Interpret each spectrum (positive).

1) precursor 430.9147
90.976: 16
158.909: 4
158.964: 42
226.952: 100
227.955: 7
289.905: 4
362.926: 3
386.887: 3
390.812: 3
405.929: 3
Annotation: Likely inorganic or metal-containing ion. (p = 0.80). Retention time: 0.2 min.

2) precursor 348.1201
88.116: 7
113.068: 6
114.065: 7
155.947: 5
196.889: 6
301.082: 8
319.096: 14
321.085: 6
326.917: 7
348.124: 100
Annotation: Ion formula probably C21H18NO4+. This scan alone may not settle the call. Retention time: 2.5 min.

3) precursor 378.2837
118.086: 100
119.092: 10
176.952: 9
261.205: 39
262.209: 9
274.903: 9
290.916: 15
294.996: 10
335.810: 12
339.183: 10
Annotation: Tentative formulas, best first: C19H40NO6+ (score 0.12, explains 35%). Small ions: 118.086 C5H12NO2+. Retention time: 2.6 min.

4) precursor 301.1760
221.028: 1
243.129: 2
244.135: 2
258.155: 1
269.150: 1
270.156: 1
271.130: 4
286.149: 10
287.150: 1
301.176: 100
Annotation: Tentative formulas, best first: C14H25N2O5+ (score 0.09, explains 48%). Retention time: 2.7 min.

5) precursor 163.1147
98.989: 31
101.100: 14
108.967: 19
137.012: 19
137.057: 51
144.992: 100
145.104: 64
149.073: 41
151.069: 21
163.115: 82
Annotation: Ion formula probably C8H19OS+. This spectrum alone may not be enough to confirm it. Much of the strong signal is not assigned to this ion. Retention time: 3.0 min.

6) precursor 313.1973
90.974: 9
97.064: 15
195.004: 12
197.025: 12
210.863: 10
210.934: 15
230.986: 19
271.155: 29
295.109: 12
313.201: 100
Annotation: Ion formula probably C17H29O5+. This scan alone may not settle the call. Retention time: 3.5 min.

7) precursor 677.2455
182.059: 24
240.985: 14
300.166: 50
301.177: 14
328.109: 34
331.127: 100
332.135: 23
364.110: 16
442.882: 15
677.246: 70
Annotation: Tentative formulas, best first: C30H47O13P2+ (score 0.15, explains 72%). Retention time: 3.5 min.

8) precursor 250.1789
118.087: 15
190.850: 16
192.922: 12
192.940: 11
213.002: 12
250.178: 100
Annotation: Ion formula probably C15H24NO2+. Retention time: 3.6 min.

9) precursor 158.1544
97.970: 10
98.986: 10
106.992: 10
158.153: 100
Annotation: Ion formula probably C9H20NO+. This scan alone may not settle the call. Retention time: 3.6 min.

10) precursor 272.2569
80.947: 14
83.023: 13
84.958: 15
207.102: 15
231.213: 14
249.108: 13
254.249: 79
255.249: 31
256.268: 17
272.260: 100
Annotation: No annotation. Retention time: 3.7 min.

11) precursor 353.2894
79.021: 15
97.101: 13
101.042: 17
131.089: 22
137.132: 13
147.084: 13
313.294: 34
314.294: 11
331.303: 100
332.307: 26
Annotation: Small ions: 137.132 C10H17+, 97.101 C7H13+. Retention time: 5.1 min.

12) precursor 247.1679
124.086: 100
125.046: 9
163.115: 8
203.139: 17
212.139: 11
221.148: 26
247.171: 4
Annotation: Ion formula probably C12H19N6+. This scan alone may not settle the call. (p = 0.78). Retention time: 5.1 min.
Peak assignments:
  221.148: C10H17N6+ (C2H2 lost)
  124.086: C6H10N3+

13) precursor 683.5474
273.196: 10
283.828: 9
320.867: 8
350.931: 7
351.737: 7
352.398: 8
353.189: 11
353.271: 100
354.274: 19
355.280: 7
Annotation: Ion formula probably C38H76NaO8+. This scan alone may not settle the call. (p = 0.84). Retention time: 5.2 min.
Peak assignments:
  353.271: C21H37O4+

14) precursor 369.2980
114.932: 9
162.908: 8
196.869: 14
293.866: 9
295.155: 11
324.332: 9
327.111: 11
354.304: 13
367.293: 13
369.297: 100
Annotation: Ion formula probably C20H42NaO4+. This ion alone may not settle the call. Retention time: 5.3 min.

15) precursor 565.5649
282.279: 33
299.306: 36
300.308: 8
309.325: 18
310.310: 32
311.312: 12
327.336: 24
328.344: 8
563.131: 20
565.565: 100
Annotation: Ion formula probably C36H73N2O2+. (p = 0.58). Retention time: 5.4 min.
Peak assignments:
  565.565: precursor
  327.336: C20H43N2O+
  310.310: C20H40NO+
  309.325: C20H41N2+
  299.306: C18H39N2O+
  282.279: C18H36NO+
Ranked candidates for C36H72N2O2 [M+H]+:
  0.39 N-[2-(hexadecanoylamino)ethyl]octadecanamide, CCCCCCCCCCCCCCCCCC(=O)NCCNC(=O)CCCCCCCCCCCCCCC
  0.05 N-[4-(hexadecanoylamino)butyl]hexadecanamide, CCCCCCCCCCCCCCCC(=O)NCCCCNC(=O)CCCCCCCCCCCCCCC
  0.56 something else

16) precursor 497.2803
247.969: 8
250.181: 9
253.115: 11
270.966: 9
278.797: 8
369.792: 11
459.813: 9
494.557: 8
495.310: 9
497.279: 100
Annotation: Ion formula probably C28H43NaO4P+. This ion alone may not settle the call. Retention time: 5.5 min.

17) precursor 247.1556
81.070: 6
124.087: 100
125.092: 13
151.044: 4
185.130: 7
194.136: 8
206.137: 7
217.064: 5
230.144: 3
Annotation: Tentative formulas, best first: C12H23O5+ (score 0.13, explains 41%). Small ions: 81.070 C6H9+. Retention time: 5.8 min.

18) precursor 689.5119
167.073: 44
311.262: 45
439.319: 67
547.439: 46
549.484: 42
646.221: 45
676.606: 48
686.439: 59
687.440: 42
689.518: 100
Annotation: Ion formula probably C36H74NaO10+. This ion alone may not settle the call. Much of the strong signal is not assigned to this ion. Retention time: 6.0 min.

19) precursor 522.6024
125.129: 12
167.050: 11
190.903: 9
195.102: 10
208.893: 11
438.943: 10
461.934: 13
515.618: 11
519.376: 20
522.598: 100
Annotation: Ion formula probably C36H76N+. This scan alone may not settle the call. Retention time: 6.6 min.

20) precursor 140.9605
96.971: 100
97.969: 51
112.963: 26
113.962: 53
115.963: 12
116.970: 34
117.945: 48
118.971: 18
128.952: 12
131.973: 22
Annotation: Likely inorganic or metal-containing ion. This scan alone may not settle the call. (p = 0.78). Retention time: 7.5 min.

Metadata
Source: Homo sapiens
Instrument: maXis
Run type: standard
Title: DrugMetabolism
Keywords: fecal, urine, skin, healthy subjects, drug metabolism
